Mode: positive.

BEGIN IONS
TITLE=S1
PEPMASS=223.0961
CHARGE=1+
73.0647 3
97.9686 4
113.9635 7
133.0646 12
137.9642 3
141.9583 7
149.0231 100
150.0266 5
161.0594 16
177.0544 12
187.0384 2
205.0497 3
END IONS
Tentatively Diethyl phthalate, CCOC(=O)c1ccccc1C(=O)OCC (C12H14O4, [M+H]+). Likely class: Benzene and substituted derivatives. (p = 0.57). Retention time: 7.8 min.
Possible structures for C12H14O4 [M+H]+ (probability): 57% Diethyl phthalate, CCOC(=O)c1ccccc1C(=O)OCC | 43% none of these
Peak assignments: 177.0544 C10H9O3+ (C2H6O lost) | 161.0594 C10H9O2+ (C2H6O2 lost) | 149.0231 C8H5O3+ (C4H10O lost) | 133.0646 C9H9O+ (C3H6O3 lost)

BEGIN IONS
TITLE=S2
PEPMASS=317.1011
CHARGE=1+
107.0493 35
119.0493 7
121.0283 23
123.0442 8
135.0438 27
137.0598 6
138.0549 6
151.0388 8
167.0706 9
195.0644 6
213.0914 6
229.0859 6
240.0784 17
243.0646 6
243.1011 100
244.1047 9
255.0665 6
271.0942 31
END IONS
Ion C17H17O6+, likely [M+H]+ of C17H16O6; structure open. (p = 0.71). Retention time: 8.0 min.
Possible structures for C17H16O6 [M+H]+ (probability): 38% 6-Methyl-7-O-methylaromadendrin, COc1cc2c(c(O)c1C)C(=O)C(O)C(c1ccc(O)cc1)O2 | 9% UNII-2NV2ISC8M2, COc1cc(OC)c2c(c1)OC(c1ccc(O)cc1)C(O)C2=O | 6% COc1c(C)c(O)cc2c1C(=O)C(O)C(c1ccc(O)cc1)O2 | 4% COc1cc2c(c(O)c1C)C(=O)C(O)C(c1ccccc1O)O2 | 43% none of these
Peak assignments: 271.0942 C16H15O4+ (CH2O2 lost) | 255.0665 C15H11O4+ (C2H6O2 lost) | 243.1011 C15H15O3+ (C2H2O3 lost) | 243.0646 C14H11O4+ (C3H6O2 lost) | 229.0859 C14H13O3+ (C3H4O3 lost) | 213.0914 C14H13O2+ | 195.0644 C10H11O4+ | 167.0706 C9H11O3+ | 151.0388 C8H7O3+ | 137.0598 C8H9O2+ | 135.0438 C8H7O2+ | 123.0442 C7H7O2+ | 121.0283 C7H5O2+ | 119.0493 C8H7O+ | 107.0493 C7H7O+

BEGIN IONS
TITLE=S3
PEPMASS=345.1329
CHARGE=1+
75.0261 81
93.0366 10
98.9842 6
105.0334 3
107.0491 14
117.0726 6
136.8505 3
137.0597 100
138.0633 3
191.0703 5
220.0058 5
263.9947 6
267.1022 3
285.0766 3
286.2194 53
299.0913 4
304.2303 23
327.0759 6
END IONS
Ion C19H21O6+, likely [M+H]+ of C19H20O6; structure open. Some main peaks are unassigned, so the spectrum may be mixed. Retention time: 8.0 min.

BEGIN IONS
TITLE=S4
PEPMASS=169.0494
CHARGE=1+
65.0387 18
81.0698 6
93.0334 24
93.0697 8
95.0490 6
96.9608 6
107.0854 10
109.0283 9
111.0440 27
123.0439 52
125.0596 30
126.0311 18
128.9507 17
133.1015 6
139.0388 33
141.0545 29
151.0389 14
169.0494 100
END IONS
Ion C8H9O4+, likely [M+H]+ of C8H8O4; structure open. (p = 0.84). Retention time: 8.0 min.
Peak assignments: 169.0494 C8H9O4+ (precursor) | 151.0389 C8H7O3+ (H2O lost) | 141.0545 C7H9O3+ (CO lost) | 139.0388 C7H7O3+ (CH2O lost) | 125.0596 C7H9O2+ (CO2 lost) | 123.0439 C7H7O2+ (CH2O2 lost) | 111.0440 C6H7O2+ (C2H2O2 lost) | 109.0283 C6H5O2+ (C2H4O2 lost) | 95.0490 C6H7O+ (C2H2O3 lost) | 93.0334 C6H5O+ (C2H4O3 lost) | 81.0698 C6H9+ (C2O4 lost) | 65.0387 C5H5+

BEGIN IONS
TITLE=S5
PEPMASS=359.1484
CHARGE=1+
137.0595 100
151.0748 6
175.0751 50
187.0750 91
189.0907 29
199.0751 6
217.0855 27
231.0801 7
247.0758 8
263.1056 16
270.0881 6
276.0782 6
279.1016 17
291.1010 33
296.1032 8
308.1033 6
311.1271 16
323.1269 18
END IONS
Tentatively pinoresinol, COc1cc(C2OCC3C(c4ccc(O)c(OC)c4)OCC23)ccc1O (C20H22O6, [M+H]+). (p = 0.59). Retention time: 8.1 min.
Possible structures for C20H22O6 [M+H]+ (probability): 59% pinoresinol, COc1cc(C2OCC3C(c4ccc(O)c(OC)c4)OCC23)ccc1O | 7% COc1ccc(C2OCC3C(c4ccc(O)c(OC)c4)OCC23)cc1O | 5% COc1ccc(C2OCC3C(c4ccc(OC)c(O)c4)OCC23)cc1O | 3% COc1cc(C2c3cc(O)c(OC)cc3CC3C(O)OCC23)ccc1O | 26% none of these
Peak assignments: 323.1269 C20H19O4+ (2 H2O lost) | 311.1271 C19H19O4+ (CH4O2 lost) | 291.1010 C19H15O3+ (CH8O3 lost) | 279.1016 C18H15O3+ (C2H8O3 lost) | 263.1056 C18H15O2+ (C2H8O4 lost) | 247.0758 C17H11O2+ | 231.0801 C17H11O+ | 217.0855 C13H13O3+ | 199.0751 C13H11O2+ | 189.0907 C12H13O2+ | 187.0750 C12H11O2+ | 175.0751 C11H11O2+ | 151.0748 C9H11O2+ | 137.0595 C8H9O2+

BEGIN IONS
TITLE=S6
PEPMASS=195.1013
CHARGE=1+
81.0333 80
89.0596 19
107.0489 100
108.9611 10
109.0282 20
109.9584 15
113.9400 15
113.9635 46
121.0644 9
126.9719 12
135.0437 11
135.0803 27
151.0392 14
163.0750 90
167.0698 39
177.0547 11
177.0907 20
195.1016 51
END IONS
Tentative composition C11H15O3+. This scan alone may not settle the call. (p = 0.87). Retention time: 8.1 min.
Peak assignments: 195.1016 C11H15O3+ (precursor) | 177.0907 C11H13O2+ (H2O lost) | 167.0698 C9H11O3+ (C2H4 lost) | 163.0750 C10H11O2+ (CH4O lost) | 151.0392 C8H7O3+ (C3H8 lost) | 135.0803 C9H11O+ (C2H4O2 lost) | 135.0437 C8H7O2+ (C3H8O lost) | 121.0644 C8H9O+ (C3H6O2 lost) | 109.0282 C6H5O2+ (C5H10O lost) | 107.0489 C7H7O+ (C4H8O2 lost) | 81.0333 C5H5O+

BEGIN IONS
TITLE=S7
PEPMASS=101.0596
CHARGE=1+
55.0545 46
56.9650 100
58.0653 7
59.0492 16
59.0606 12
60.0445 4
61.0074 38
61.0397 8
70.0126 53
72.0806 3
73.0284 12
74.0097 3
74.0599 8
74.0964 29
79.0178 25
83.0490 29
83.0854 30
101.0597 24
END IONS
The ion is C5H9O2+. Possibly formed in the source. Some main peaks are unassigned, so the spectrum may be mixed. Retention time: 8.1 min.

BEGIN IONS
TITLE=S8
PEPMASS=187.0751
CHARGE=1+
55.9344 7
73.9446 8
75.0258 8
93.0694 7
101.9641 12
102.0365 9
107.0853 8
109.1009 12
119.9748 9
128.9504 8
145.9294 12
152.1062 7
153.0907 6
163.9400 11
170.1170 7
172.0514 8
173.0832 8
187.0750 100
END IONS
Tentative composition C12H11O2+. Another ion of the same compound would help confirm this. Retention time: 8.1 min.

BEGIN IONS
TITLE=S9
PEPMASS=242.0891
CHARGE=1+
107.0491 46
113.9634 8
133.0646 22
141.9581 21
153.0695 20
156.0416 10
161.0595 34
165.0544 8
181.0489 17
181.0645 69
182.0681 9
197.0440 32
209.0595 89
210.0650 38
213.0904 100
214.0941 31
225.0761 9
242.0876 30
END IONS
Ion C15H13O3+, likely [M+H]+ of C15H12O3; structure open. What was isolated is the M+1 isotope of that ion. (p = 0.76). Retention time: 8.1 min.

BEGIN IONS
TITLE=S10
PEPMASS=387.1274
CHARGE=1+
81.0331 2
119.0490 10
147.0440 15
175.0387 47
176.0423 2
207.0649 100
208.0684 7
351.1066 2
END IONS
[M+H]+ of C17H22O10; probably Sinapoylhexoside, COc1cc(C=CC(=O)OC2OC(CO)C(O)C(O)C2O)cc(OC)c1O or a near isomer. Likely class: Cinnamic acids and derivatives. (p = 0.78). Retention time: 8.1 min.
Possible structures for C17H22O10 [M+H]+ (probability): 11% COc1cc(C=CC(=O)OCC2OC(O)C(O)C(O)C2O)cc(OC)c1O | 10% Sinapoylhexoside, COc1cc(C=CC(=O)OC2OC(CO)C(O)C(O)C2O)cc(OC)c1O | 79% none of these
Peak assignments: 207.0649 C11H11O4+ | 175.0387 C10H7O3+ | 147.0440 C9H7O2+ | 119.0490 C8H7O+

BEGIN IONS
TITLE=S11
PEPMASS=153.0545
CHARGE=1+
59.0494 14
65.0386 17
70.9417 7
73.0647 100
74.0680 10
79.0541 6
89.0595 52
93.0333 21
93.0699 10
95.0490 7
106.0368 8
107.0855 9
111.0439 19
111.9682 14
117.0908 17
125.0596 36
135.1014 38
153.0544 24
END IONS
The ion is C8H9O3+. Retention time: 8.1 min.

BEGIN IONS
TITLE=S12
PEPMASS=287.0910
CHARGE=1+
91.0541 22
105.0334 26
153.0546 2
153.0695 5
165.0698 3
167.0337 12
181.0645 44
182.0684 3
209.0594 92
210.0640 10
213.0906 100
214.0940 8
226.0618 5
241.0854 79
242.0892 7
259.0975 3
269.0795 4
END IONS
Tentatively 7-Hydroxy-6-methoxydihydroflavonol, COc1cc2c(cc1O)OC(c1ccccc1)C(O)C2=O or a related isomer (C16H14O5, [M+H]+). (p = 0.53). Retention time: 8.2 min.
Peak assignments: 269.0795 C16H13O4+ (H2O lost) | 241.0854 C15H13O3+ (CH2O2 lost) | 213.0906 C14H13O2+ (C2H2O3 lost) | 209.0594 C14H9O2+ (C2H6O3 lost) | 181.0645 C13H9O+ | 167.0337 C8H7O4+ | 153.0695 C12H9+ | 105.0334 C7H5O+ | 91.0541 C7H7+

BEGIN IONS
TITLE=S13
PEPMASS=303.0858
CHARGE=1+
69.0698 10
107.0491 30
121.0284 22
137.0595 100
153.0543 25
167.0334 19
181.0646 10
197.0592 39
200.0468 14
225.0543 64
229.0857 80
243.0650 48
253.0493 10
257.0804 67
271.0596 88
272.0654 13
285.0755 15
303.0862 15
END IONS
Ion C16H15O6+, likely [M+H]+ of C16H14O6; structure open. (p = 0.83). Retention time: 8.2 min.
Peak assignments: 303.0862 C16H15O6+ (precursor) | 285.0755 C16H13O5+ (H2O lost) | 271.0596 C15H11O5+ (CH4O lost) | 257.0804 C15H13O4+ (CH2O2 lost) | 253.0493 C15H9O4+ (CH6O2 lost) | 243.0650 C14H11O4+ (C2H4O2 lost) | 229.0857 C14H13O3+ (C2H2O3 lost) | 225.0543 C14H9O3+ (C2H6O3 lost) | 197.0592 C13H9O2+ | 181.0646 C13H9O+ | 167.0334 C8H7O4+ | 153.0543 C8H9O3+ | 137.0595 C8H9O2+ | 121.0284 C7H5O2+ | 107.0491 C7H7O+ | 69.0698 C5H9+

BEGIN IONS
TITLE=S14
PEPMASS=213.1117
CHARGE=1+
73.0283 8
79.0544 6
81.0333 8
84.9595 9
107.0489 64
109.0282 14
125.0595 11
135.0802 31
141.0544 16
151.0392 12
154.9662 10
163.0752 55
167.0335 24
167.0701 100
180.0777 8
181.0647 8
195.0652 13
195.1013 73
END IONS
Tentatively 4-(3-hydroxypropyl)-2,6-dimethoxyphenol, COc1cc(CCCO)cc(OC)c1O (C11H16O4, [M+H]+). Likely class: Phenols. (p = 0.64). Retention time: 8.2 min.
Possible structures for C11H16O4 [M+H]+ (probability): 64% 4-(3-hydroxypropyl)-2,6-dimethoxyphenol, COc1cc(CCCO)cc(OC)c1O | 36% none of these
Peak assignments: 195.1013 C11H15O3+ (H2O lost) | 167.0701 C9H11O3+ (C2H6O lost) | 163.0752 C10H11O2+ (CH6O2 lost) | 151.0392 C8H7O3+ (C3H10O lost) | 141.0544 C7H9O3+ (C4H8O lost) | 135.0802 C9H11O+ (C2H6O3 lost) | 125.0595 C7H9O2+ (C4H8O2 lost) | 109.0282 C6H5O2+ | 107.0489 C7H7O+ | 81.0333 C5H5O+ | 79.0544 C6H7+ | 73.0283 C3H5O2+

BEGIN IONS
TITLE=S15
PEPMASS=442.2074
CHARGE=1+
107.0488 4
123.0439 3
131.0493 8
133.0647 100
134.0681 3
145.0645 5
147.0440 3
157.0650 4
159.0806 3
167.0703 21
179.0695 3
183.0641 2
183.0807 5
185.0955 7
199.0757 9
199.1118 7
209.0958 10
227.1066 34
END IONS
Tentative composition C21H32NO9+. Another ion of the same compound would help confirm this. (p = 0.57). Retention time: 8.2 min.
Peak assignments: 227.1066 C15H15O2+ | 209.0958 C15H13O+ | 199.1118 C14H15O+ | 199.0757 C13H11O2+ | 185.0955 C13H13O+ | 183.0807 C13H11O+ | 167.0703 C9H11O3+ | 157.0650 C11H9O+ | 145.0645 C10H9O+ | 133.0647 C9H9O+ | 131.0493 C9H7O+ | 107.0488 C7H7O+

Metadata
Organisms in the study include: Bacteria, Fungi
Mass spectrometer: Q Exactive Plus
Method: reverse phase LC-MS/MS, Q Exactive Plus
Material: wood shavings extract
Extract: 50% methanol soak
Data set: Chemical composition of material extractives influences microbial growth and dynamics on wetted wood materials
